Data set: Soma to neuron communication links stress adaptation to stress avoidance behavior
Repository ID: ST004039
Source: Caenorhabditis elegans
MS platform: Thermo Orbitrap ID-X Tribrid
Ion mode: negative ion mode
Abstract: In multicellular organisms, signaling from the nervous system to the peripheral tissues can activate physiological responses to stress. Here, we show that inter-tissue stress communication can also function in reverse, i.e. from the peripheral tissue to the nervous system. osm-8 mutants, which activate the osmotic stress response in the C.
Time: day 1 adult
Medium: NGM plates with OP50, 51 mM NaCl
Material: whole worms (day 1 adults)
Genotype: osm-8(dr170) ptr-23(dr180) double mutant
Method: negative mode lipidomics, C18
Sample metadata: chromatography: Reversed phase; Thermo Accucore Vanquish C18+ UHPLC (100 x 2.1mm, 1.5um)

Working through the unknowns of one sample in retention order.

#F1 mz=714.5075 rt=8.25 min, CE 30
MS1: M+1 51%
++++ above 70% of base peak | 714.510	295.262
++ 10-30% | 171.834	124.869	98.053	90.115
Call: Ion formula probably C39H73NO8P-.

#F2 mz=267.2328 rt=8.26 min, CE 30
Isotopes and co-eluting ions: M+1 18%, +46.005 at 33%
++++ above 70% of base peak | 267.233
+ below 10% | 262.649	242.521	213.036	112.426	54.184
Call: Ion formula probably C17H31O2-. This ion alone may not settle the call.

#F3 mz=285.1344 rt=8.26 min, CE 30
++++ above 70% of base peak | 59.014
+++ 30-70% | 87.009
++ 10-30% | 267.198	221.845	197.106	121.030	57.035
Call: Ion formula probably C14H21O6-. The spectrum may be mixed.
Peak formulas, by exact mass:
m/z 57.035 C3H5O-
m/z 59.014 C2H3O2-
m/z 87.009 C3H3O3-
m/z 121.030 C7H5O2-
